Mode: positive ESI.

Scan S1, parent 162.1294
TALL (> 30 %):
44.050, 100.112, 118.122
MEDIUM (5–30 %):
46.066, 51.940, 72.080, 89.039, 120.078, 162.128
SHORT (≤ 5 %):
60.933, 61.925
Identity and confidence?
Low-mass fragments fit 100.112 C6H14N+, 89.039 C7H5+, 72.080 C4H10N+, 44.050 C2H6N+. Formula: undetermined. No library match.

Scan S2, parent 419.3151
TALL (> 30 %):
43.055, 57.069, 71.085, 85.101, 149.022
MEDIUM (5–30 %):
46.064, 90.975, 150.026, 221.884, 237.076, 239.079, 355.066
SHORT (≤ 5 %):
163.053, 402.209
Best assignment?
Best ion formula, uncertain: C26H43O4+. The call may need more than this one scan. Confidence 0.75.
Annotated peaks: 43.055 = C3H7+; 57.069 = C4H9+; 71.085 = C5H11+; 85.101 = C6H13+

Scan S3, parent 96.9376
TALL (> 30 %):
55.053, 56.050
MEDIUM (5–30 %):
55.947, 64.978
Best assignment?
Formula: undetermined. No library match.

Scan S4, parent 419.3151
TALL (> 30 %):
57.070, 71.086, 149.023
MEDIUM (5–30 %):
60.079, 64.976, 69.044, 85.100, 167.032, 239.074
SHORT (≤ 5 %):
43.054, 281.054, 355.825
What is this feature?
Tentative formulas, best first: C26H43O4+ (score 0.85, explains 65%). The first would be C26H42O4 as [M+H]+. If C26H43O4+: main product ions: 167.032 C8H7O4+, 149.023 C8H5O3+, 85.100 C6H13+, 71.086 C5H11+, 57.070 C4H9+, 43.054 C3H7+. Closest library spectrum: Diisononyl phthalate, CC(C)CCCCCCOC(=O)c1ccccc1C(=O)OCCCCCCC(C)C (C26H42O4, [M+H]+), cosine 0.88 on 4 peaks; too weak to name it.

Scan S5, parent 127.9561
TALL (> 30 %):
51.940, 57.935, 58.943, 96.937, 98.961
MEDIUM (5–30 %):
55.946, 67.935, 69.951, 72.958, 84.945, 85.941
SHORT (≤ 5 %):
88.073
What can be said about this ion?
Likely inorganic or metal-containing ion. Confidence 0.80.

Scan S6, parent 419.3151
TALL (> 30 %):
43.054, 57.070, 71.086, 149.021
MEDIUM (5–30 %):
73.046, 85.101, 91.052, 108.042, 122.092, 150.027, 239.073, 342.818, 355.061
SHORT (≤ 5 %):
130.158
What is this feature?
Best ion formula, uncertain: C26H43O4+. The call may need more than this one scan. Confidence 0.76.
Annotated peaks: 43.054 = C3H7+; 57.070 = C4H9+; 71.086 = C5H11+; 85.101 = C6H13+

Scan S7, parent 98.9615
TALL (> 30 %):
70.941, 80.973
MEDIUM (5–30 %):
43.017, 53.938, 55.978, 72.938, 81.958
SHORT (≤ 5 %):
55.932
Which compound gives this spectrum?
Likely inorganic or metal-containing ion. Confidence 0.80.

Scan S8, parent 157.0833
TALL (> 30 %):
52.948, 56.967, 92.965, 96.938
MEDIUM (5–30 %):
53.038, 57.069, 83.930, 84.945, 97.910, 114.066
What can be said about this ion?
Likely inorganic or metal-containing ion. Confidence 0.80.

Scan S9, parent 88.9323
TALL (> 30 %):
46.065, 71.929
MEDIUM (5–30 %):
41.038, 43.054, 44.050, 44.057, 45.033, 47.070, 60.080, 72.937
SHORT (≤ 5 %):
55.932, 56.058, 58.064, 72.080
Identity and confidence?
Probably not a sample metabolite as such: iron adduct ion, FeHO2+. Confidence 0.97.

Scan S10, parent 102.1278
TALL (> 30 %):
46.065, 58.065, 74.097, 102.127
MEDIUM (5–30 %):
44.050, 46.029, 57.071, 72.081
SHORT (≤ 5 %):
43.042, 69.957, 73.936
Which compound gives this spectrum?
Likely Triethylamine, CCN(CC)CC (C6H15N, [M+H]+). Likely class: Organonitrogen compounds. Confidence 0.80.
Structure candidates for C6H15N [M+H]+, most likely first: Triethylamine, CCN(CC)CC 80%; something else 20%
Annotated peaks: 44.050 = C2H6N+; 46.065 = C2H8N+; 57.071 = C4H9+; 58.065 = C3H8N+; 72.081 = C4H10N+; 74.097 = C4H12N+; 102.127 = precursor

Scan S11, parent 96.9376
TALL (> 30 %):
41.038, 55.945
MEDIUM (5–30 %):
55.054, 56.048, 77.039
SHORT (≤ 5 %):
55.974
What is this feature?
Likely inorganic or metal-containing ion. Confidence 0.80.

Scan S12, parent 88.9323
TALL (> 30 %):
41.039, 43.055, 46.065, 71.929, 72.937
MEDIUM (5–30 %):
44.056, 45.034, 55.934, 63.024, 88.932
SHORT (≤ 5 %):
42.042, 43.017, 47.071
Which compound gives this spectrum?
Probably not a sample metabolite as such: iron adduct ion, FeHO2+. Confidence 0.97.

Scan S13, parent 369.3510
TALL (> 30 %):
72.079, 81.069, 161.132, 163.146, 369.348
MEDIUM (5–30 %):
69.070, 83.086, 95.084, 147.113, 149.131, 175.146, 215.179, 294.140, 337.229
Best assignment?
The ion is C27H45+.

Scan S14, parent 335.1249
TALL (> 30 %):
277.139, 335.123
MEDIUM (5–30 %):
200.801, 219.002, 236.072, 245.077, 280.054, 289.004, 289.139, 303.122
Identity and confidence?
Best ion formula, uncertain: C19H20NaO4+. Much of the strong signal is not assigned to this ion.

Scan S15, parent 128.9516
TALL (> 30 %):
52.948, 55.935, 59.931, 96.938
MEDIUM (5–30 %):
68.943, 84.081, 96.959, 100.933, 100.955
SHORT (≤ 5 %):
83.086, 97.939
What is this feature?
Likely inorganic or metal-containing ion. Confidence 0.80.

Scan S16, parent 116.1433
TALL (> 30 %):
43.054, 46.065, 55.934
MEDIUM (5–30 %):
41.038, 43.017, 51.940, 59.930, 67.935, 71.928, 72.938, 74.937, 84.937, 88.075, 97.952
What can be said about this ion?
Likely formula C7H17N ([M+H]+, ion C7H18N+). Likely class: Organonitrogen compounds. Confidence 0.90.
Structure candidates for C7H17N [M+H]+, most likely first: N,N-dimethylpentan-1-amine, CCCCCN(C)C 10%; something else 90%
Annotated peaks: 41.038 = C3H5+; 43.054 = C3H7+; 46.065 = C2H8N+

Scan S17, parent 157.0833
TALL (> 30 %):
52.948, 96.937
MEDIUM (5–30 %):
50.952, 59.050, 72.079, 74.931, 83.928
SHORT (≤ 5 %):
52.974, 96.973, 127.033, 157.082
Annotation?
Likely inorganic or metal-containing ion. Confidence 0.80.

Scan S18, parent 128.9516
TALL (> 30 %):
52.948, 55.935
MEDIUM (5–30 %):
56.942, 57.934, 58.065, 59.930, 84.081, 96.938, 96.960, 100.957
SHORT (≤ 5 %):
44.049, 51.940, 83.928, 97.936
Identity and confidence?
Likely inorganic or metal-containing ion. Confidence 0.80.

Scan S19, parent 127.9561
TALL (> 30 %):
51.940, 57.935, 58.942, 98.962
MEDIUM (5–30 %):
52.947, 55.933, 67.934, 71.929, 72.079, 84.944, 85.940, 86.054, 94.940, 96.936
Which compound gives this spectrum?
Likely inorganic or metal-containing ion. Confidence 0.80.

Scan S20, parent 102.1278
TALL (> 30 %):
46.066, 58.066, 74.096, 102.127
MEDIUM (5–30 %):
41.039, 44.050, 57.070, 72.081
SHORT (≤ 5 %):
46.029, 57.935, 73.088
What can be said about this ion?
Likely Triethylamine, CCN(CC)CC (C6H15N, [M+H]+). Likely class: Organonitrogen compounds. Confidence 0.80.
Structure candidates for C6H15N [M+H]+, most likely first: Triethylamine, CCN(CC)CC 80%; something else 20%
Annotated peaks: 41.039 = C3H5+; 44.050 = C2H6N+; 46.066 = C2H8N+; 57.070 = C4H9+; 58.066 = C3H8N+; 72.081 = C4H10N+; 74.096 = C4H12N+; 102.127 = precursor

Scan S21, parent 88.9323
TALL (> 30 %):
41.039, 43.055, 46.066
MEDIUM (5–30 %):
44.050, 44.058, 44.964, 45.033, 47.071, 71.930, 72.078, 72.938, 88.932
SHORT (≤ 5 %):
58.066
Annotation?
Probably not a sample metabolite as such: iron adduct ion, FeHO2+. Confidence 0.97.

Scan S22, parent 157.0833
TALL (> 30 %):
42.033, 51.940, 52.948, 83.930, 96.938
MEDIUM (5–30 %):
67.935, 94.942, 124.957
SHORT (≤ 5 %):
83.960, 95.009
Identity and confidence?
Likely inorganic or metal-containing ion. Confidence 0.80.

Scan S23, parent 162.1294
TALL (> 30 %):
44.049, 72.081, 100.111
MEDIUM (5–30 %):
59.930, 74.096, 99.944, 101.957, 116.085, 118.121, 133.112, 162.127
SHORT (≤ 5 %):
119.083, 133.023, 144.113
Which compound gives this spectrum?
Low-mass fragments fit 100.111 C6H14N+, 74.096 C4H12N+, 72.081 C4H10N+, 44.049 C2H6N+. Formula: undetermined. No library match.

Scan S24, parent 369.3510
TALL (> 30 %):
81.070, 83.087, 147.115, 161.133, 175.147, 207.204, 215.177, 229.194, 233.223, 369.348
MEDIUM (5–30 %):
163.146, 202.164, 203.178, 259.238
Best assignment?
Tentatively Cholesterol, CC(C)CCCC(C)C1CCC2C3CC=C4CC(O)CCC4(C)C3CCC12C or a related isomer (C27H46O, [M+H-H2O]+).

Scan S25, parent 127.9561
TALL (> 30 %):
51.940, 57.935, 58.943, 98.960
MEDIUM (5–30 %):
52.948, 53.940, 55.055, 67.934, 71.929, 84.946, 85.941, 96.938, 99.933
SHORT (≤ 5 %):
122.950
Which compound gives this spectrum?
Likely inorganic or metal-containing ion. Confidence 0.80.

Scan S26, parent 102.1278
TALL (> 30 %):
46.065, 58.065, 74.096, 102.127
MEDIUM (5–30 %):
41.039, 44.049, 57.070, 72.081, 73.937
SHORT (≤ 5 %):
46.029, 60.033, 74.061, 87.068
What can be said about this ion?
Likely Triethylamine, CCN(CC)CC (C6H15N, [M+H]+). Likely class: Organonitrogen compounds. Confidence 0.80.
Structure candidates for C6H15N [M+H]+, most likely first: Triethylamine, CCN(CC)CC 80%; something else 20%
Annotated peaks: 41.039 = C3H5+; 44.049 = C2H6N+; 46.065 = C2H8N+; 57.070 = C4H9+; 58.065 = C3H8N+; 72.081 = C4H10N+; 74.096 = C4H12N+; 102.127 = precursor

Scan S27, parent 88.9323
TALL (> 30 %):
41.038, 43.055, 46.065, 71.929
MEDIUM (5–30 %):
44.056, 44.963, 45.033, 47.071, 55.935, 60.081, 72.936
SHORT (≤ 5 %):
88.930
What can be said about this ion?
Probably not a sample metabolite as such: iron adduct ion, FeHO2+. Confidence 0.97.

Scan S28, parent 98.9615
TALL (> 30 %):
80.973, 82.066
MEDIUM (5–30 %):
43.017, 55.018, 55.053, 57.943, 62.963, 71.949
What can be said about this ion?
Likely inorganic or metal-containing ion. Confidence 0.80.

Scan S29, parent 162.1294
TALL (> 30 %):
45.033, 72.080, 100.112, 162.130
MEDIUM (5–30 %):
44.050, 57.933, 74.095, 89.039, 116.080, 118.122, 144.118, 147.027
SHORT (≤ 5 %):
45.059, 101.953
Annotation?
Low-mass fragments fit 100.112 C6H14N+, 72.080 C4H10N+, 44.050 C2H6N+. Formula: undetermined. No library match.

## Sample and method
Species: Homo sapiens
Mass spectrometer: 6545 Q-TOF LC/MS
Data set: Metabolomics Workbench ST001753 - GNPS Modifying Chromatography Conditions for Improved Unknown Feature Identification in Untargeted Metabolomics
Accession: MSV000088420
